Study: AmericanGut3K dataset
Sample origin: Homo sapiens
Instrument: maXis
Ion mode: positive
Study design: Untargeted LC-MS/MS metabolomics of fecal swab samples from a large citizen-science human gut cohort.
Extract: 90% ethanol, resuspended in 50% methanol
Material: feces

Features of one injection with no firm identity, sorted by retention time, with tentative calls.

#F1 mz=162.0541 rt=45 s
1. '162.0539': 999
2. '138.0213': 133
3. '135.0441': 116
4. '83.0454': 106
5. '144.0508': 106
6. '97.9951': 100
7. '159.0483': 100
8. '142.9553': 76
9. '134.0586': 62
Ion formula probably C9H8NO2+. This scan alone may not settle the call.

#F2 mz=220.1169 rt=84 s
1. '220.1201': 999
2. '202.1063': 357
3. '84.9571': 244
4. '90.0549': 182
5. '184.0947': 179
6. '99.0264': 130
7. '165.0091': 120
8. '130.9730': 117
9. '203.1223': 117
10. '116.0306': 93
Neutral losses: H2O to 202.1063, 2 H2O to 184.0947. Small ions: 90.0549 C3H8NO2+.

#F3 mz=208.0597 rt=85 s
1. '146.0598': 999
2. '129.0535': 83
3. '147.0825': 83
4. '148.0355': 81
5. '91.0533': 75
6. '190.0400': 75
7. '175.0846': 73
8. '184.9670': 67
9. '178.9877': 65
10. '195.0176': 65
Ion formula probably C10H10NO4+.
Peak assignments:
146.0598 = C9H8NO+ loss of CH2O3
91.0533 = C7H7+
Ranked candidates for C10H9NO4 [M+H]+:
2-Formaminobenzoylacetate, O=CNc1ccccc1C(=O)CC(=O)O 0.08
2-(1a-hydroxy-2H-oxireno[2,3-b]indol-6b-yl)acetic acid, O=C(O)CC12OC1(O)Nc1ccccc12 0.05
other 0.87

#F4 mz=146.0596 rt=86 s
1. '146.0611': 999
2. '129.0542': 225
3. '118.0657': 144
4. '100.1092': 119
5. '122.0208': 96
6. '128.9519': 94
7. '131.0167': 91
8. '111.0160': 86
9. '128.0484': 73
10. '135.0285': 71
Ion formula probably C9H8NO+.

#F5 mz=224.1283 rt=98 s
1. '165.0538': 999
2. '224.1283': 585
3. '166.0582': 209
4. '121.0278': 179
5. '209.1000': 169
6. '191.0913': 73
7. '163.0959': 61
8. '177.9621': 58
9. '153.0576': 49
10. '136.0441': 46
Ion formula probably C12H18NO3+. This scan alone may not settle the call.
Peak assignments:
224.1283 = C12H18NO3+ precursor
165.0538 = C9H9O3+ loss of C3H9N
121.0278 = C7H5O2+

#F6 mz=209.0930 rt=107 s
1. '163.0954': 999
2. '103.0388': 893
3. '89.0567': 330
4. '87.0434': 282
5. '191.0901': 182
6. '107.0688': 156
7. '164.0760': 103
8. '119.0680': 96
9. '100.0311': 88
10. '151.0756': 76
Small ions: 103.0388 C4H7O3+, 87.0434 C4H7O2+.

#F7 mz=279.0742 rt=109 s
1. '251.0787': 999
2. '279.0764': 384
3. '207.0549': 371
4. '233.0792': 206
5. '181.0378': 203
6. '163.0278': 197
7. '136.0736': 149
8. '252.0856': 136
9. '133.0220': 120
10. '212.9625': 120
Neutral losses: CO to 251.0787.

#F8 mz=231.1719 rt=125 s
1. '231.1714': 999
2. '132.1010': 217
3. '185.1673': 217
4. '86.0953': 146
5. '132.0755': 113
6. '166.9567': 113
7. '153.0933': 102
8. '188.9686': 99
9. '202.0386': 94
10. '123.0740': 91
Composition C11H23N2O3+; not identified further. This scan alone may not settle the call.

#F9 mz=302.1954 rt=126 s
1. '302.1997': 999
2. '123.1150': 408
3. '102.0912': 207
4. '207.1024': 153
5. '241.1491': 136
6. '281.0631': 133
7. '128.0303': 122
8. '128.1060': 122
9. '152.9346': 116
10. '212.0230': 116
Unassigned.

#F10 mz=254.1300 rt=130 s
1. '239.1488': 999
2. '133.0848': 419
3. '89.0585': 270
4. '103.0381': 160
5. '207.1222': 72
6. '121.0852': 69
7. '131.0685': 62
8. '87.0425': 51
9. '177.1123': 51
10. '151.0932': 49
No annotation.

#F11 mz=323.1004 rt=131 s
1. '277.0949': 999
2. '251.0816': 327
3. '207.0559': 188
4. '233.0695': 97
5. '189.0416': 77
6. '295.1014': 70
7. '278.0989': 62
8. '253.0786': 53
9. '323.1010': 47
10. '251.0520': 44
Ion formula probably C18H15N2O4+. This scan alone may not settle the call.
Peak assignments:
323.1010 = C18H15N2O4+ precursor
277.0949 = C17H13N2O2+ loss of CH2O2
251.0816 = C15H11N2O2+ loss of C3H4O2
233.0695 = C15H9N2O+ loss of C3H6O3
207.0559 = C13H7N2O+

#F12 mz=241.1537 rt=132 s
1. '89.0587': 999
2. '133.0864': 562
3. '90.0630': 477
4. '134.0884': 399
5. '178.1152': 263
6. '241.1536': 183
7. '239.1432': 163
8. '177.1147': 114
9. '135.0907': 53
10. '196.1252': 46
Small ions: 133.0864 C6H13O3+, 89.0587 C4H9O2+. Often a marker: 133.0864 (polyethylene glycol unit), 89.0587 (polyethylene glycol unit); isomers are possible.

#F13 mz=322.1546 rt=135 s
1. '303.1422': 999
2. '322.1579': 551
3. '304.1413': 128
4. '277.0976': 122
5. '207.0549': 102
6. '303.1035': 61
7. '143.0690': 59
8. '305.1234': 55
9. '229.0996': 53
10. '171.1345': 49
Ion formula probably C19H20N3O2+.

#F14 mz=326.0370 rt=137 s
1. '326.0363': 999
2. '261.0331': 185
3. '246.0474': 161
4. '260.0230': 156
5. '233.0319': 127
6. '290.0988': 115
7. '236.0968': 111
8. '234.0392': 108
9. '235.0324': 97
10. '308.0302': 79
Ion formula probably C11H12N5O3S2+.

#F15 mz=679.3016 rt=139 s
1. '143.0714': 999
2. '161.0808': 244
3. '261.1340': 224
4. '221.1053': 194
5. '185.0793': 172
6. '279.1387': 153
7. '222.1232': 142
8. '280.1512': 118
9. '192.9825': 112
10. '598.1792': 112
Ion formula probably C27H51O19+. This scan alone may not settle the call.

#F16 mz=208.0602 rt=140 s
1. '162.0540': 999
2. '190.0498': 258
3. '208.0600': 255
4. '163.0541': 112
Likely formula C10H9NO4 ([M+H]+, ion C10H10NO4+). This scan alone may not settle the call.
Peak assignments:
208.0600 = C10H10NO4+ precursor
190.0498 = C10H8NO3+ loss of H2O
162.0540 = C9H8NO2+ loss of CH2O2

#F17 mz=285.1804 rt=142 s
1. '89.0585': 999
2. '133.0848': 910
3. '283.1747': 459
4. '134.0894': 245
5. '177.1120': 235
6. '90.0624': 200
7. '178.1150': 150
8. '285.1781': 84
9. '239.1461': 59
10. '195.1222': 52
Ion formula probably C14H25N2O4+. Another ion of the same compound would help confirm this.

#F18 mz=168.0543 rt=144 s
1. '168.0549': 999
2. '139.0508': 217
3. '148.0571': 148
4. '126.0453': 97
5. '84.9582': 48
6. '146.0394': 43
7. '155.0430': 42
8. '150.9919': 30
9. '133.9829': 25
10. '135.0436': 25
No annotation.

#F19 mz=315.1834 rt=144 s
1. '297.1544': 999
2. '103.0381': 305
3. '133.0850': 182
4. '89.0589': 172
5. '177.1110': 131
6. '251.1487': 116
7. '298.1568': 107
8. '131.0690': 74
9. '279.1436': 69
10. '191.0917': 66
Likely magnesium adduct ion: MgC15H31O3S+.

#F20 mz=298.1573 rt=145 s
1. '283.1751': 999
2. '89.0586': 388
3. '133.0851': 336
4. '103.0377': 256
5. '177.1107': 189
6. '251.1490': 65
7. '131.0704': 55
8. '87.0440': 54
Small ions: 89.0586 C4H9O2+, 87.0440 C4H7O2+. Often a marker: 89.0586 (polyethylene glycol unit); isomers are possible.

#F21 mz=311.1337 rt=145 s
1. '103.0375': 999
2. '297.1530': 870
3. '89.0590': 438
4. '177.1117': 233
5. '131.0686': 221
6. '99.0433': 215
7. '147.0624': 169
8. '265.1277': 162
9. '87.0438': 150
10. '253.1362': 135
Ion formula probably C12H23O9+. Some main peaks are unassigned, so the spectrum may be mixed.

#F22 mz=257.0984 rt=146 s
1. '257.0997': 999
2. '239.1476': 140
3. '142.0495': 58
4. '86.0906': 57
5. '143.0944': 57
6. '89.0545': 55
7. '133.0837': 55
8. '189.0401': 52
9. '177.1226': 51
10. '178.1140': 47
Unassigned.

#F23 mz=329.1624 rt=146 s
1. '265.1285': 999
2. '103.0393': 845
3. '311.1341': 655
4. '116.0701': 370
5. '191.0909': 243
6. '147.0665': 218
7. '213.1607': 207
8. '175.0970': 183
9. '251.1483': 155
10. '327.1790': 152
Small ions: 116.0701 C5H10NO2+, 103.0393 C4H7O3+.

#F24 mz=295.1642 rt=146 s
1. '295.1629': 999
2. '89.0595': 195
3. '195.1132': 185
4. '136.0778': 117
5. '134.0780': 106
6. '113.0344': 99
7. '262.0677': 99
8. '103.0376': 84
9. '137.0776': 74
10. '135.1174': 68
Composition C15H23N2O4+; not identified further. This scan alone may not settle the call.

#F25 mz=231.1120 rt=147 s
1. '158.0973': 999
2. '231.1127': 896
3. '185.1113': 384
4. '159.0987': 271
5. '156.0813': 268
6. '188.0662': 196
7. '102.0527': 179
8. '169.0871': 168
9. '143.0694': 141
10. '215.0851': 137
Likely formula C13H14N2O2 ([M+H]+, ion C13H15N2O2+).

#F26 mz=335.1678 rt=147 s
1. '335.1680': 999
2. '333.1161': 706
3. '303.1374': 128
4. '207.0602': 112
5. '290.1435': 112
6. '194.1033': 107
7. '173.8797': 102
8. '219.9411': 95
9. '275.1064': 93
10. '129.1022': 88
Small ions: 129.1022 C6H13N2O+.

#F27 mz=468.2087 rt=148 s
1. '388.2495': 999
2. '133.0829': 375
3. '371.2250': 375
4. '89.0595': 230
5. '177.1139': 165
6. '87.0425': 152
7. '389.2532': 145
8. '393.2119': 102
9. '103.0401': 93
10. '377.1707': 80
Neutral losses: SO3 to 388.2495. Small ions: 89.0595 C4H9O2+. Often a marker: 89.0595 (polyethylene glycol unit); isomers are possible.

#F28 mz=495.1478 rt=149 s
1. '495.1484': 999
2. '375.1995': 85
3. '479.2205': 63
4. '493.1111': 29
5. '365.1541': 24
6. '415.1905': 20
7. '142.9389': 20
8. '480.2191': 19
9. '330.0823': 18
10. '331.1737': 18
Neutral losses: SO3 to 415.1905.

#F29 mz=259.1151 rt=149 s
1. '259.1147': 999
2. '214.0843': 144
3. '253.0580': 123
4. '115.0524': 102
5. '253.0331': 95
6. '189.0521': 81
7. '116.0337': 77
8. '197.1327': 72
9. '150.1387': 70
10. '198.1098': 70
Composition C10H20NaO6+; not identified further. Another ion of the same compound would help confirm this.

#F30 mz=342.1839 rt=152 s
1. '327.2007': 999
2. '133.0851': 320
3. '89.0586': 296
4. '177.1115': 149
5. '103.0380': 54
Likely magnesium adduct ion: MgC18H28N3S+.
